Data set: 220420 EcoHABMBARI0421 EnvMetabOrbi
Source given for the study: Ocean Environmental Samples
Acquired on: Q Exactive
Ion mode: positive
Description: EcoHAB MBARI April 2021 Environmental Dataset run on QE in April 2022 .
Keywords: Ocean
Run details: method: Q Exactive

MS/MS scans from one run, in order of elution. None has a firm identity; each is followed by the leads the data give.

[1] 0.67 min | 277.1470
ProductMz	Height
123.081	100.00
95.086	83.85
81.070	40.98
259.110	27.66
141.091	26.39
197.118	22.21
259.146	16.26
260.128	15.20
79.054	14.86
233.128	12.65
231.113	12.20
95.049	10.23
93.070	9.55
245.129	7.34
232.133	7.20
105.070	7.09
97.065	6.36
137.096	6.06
Low-mass fragments fit 141.091 C8H13O2+, 105.070 C8H9+, 97.065 C6H9O+, 95.086 C7H11+, 93.070 C7H9+, 81.070 C6H9+, 79.054 C6H7+. Formula candidates: C13H25O4S+, score 0.25.

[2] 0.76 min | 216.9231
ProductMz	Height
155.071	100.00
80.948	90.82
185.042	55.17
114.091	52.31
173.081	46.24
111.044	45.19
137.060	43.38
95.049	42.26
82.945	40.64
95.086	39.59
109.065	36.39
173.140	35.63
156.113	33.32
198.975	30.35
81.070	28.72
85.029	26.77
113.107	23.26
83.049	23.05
No annotation.

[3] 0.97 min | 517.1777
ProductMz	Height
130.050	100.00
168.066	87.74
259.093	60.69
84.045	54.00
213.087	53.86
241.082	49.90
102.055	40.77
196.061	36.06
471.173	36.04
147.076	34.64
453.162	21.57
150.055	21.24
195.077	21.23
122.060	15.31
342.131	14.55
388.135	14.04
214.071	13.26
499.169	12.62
Ion formula probably C20H29N4O12+. (p = 0.80).
Peak assignments: m/z 499.169 C20H27N4O11+ (loss of H2O); m/z 471.173 C19H27N4O10+ (loss of CH2O2); m/z 453.162 C19H25N4O9+ (loss of CH2O2 + H2O); m/z 388.135 C15H22N3O9+; m/z 342.131 C14H20N3O7+; m/z 259.093 C10H15N2O6+; m/z 241.082 C10H13N2O5+; m/z 214.071 C9H12NO5+; m/z 213.087 C9H13N2O4+; m/z 196.061 C9H10NO4+; m/z 195.077 C9H11N2O3+; m/z 168.066 C8H10NO3+; m/z 150.055 C8H8NO2+; m/z 147.076 C5H11N2O3+; m/z 130.050 C5H8NO3+; m/z 122.060 C7H8NO+; m/z 102.055 C4H8NO2+; m/z 84.045 C4H6NO+

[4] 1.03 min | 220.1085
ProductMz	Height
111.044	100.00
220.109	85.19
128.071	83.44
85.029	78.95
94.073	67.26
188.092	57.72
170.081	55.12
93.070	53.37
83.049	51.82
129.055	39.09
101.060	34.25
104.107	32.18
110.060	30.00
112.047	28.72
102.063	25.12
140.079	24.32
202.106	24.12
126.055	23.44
Low-mass fragments fit 128.071 C6H10NO2+, 126.055 C6H8NO2+, 111.044 C6H7O2+, 110.060 C6H8NO+, 104.107 C5H14NO+, 101.060 C5H9O2+, 93.070 C7H9+, 85.029 C4H5O2+, 83.049 C5H7O+. Formula candidates: C11H14N3O2+, score 0.15.

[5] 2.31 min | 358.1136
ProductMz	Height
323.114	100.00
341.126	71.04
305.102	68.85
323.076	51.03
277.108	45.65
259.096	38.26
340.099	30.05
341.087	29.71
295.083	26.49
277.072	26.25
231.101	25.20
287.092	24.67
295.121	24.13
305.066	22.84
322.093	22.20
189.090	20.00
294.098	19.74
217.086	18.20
Ion formula probably C15H20NO9+.

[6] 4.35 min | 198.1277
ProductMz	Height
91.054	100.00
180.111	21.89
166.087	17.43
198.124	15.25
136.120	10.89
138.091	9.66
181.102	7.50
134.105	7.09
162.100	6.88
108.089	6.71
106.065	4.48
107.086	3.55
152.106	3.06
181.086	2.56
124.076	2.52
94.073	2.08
The ion is C14H16N+. A better scan would help confirm this. (p = 0.98).
Peak assignments: m/z 181.102 C14H13+ (loss of NH3); m/z 106.065 C7H8N+ (loss of C7H8); m/z 91.054 C7H7+

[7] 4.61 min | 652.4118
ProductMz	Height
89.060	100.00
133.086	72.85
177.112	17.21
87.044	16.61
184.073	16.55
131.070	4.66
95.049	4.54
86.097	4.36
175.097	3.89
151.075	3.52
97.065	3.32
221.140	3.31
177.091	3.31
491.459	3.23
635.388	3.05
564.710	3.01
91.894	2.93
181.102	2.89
[M+NH4]+ of C28H58O15, probably HO-PEG14-OH, OCCOCCOCCOCCOCCOCCOCCOCCOCCOCCOCCOCCOCCOCCO. Class: Organooxygen compounds. (p = 0.82).
Structure candidates for C28H58O15 [M+NH4]+, most likely first: HO-PEG14-OH, OCCOCCOCCOCCOCCOCCOCCOCCOCCOCCOCCOCCOCCOCCO, p=82%; not listed, p=18%
Peak assignments: m/z 184.073 C9H12O4+•; m/z 177.112 C8H17O4+; m/z 133.086 C6H13O3+; m/z 131.070 C6H11O3+; m/z 95.049 C6H7O+; m/z 89.060 C4H9O2+; m/z 87.044 C4H7O2+

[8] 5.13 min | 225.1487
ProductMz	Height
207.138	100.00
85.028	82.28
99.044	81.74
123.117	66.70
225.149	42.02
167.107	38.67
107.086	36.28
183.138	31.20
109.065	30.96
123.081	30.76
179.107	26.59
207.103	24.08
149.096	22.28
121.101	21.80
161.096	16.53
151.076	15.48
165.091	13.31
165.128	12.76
C13H21O3+; most likely C13H20O3 as [M+H]+. No structure assigned. (p = 0.84).
Peak assignments: m/z 225.149 C13H21O3+ (precursor); m/z 207.138 C13H19O2+ (loss of H2O); m/z 183.138 C11H19O2+ (loss of C2H2O); m/z 179.107 C11H15O2+ (loss of C2H6O); m/z 167.107 C10H15O2+ (loss of C3H6O); m/z 165.128 C11H17O+ (loss of C2H4O2); m/z 165.091 C10H13O2+ (loss of C3H8O); m/z 161.096 C11H13O+ (loss of C2H8O2); m/z 151.076 C9H11O2+ (loss of C4H10O); m/z 149.096 C10H13O+ (loss of C3H8O2); m/z 123.117 C9H15+; m/z 123.081 C8H11O+; m/z 121.101 C9H13+; m/z 109.065 C7H9O+; m/z 107.086 C8H11+; m/z 99.044 C5H7O2+; m/z 85.028 C4H5O2+

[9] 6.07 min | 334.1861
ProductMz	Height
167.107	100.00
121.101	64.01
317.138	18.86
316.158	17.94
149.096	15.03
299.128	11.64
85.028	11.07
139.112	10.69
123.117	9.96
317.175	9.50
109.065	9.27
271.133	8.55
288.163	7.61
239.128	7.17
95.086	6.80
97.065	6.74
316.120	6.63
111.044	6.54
C15H28NO7+; most likely C15H24O7 as [M+NH4]+. No structure assigned. (p = 0.90).
Peak assignments: m/z 239.128 C13H19O4+ (loss of C2H9NO3); m/z 167.107 C10H15O2+; m/z 149.096 C10H13O+; m/z 139.112 C9H15O+; m/z 123.117 C9H15+; m/z 121.101 C9H13+; m/z 111.044 C6H7O2+; m/z 109.065 C7H9O+; m/z 97.065 C6H9O+; m/z 95.086 C7H11+; m/z 85.028 C4H5O2+

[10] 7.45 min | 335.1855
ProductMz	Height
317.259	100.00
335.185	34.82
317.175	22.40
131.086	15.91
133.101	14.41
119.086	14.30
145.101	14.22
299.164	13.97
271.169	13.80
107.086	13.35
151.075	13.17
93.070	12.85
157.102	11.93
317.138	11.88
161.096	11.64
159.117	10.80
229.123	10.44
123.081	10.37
The ion is C19H27O5+. (p = 0.99).
Peak assignments: m/z 335.185 C19H27O5+ (precursor); m/z 317.175 C19H25O4+ (loss of H2O); m/z 299.164 C19H23O3+ (loss of 2 H2O); m/z 271.169 C18H23O2+ (loss of CH2O2 + H2O); m/z 229.123 C15H17O2+; m/z 161.096 C11H13O+; m/z 159.117 C12H15+; m/z 157.102 C12H13+; m/z 151.075 C9H11O2+; m/z 145.101 C11H13+; m/z 133.101 C10H13+; m/z 131.086 C10H11+; m/z 123.081 C8H11O+; m/z 119.086 C9H11+; m/z 107.086 C8H11+; m/z 93.070 C7H9+

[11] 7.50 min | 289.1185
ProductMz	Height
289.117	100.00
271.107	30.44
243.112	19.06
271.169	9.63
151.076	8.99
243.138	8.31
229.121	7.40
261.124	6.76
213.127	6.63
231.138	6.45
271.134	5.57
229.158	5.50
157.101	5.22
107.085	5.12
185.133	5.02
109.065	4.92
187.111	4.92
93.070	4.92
C15H17N2O4+; most likely C15H16N2O4 as [M+H]+. No structure assigned. (p = 0.75).
Structure candidates for C15H16N2O4 [M+H]+, most likely first: Apaziquone, Cn1c(C=CCO)c(CO)c2c1C(=O)C=C(N1CC1)C2=O, p=34%; not listed, p=66%
Peak assignments: m/z 289.117 C15H17N2O4+ (precursor); m/z 261.124 C14H17N2O3+ (loss of CO); m/z 243.112 C14H15N2O2+ (loss of CH2O2); m/z 187.111 C13H15O+; m/z 185.133 C14H17+; m/z 157.101 C12H13+; m/z 151.076 C9H11O2+; m/z 109.065 C7H9O+; m/z 107.085 C8H11+; m/z 93.070 C7H9+

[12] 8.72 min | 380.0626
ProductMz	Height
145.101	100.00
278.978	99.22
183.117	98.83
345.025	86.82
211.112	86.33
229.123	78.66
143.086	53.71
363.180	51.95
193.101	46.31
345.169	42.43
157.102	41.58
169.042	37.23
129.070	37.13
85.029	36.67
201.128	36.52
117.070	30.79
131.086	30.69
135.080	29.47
Precursor loses H2O + NH3 to 345.025. Low-mass fragments fit 157.102 C12H13+, 145.101 C11H13+, 143.086 C11H11+, 135.080 C9H11O+, 131.086 C10H11+, 129.070 C10H9+, 117.070 C9H9+, 85.029 C4H5O2+. Formula candidates: C19H17Cl2FNO2+, score 0.18.

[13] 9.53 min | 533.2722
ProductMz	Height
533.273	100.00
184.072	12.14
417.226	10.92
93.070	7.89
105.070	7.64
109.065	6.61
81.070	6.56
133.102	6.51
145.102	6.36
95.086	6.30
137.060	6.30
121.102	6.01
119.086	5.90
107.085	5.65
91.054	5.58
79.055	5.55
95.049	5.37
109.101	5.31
Low-mass fragments fit 137.060 C8H9O2+, 133.102 C10H13+, 121.102 C9H13+, 119.086 C9H11+, 109.101 C8H13+, 109.065 C7H9O+, 107.085 C8H11+, 105.070 C8H9+, 95.086 C7H11+, 95.049 C6H7O+, 93.070 C7H9+, 91.054 C7H7+, 81.070 C6H9+, 79.055 C6H7+.
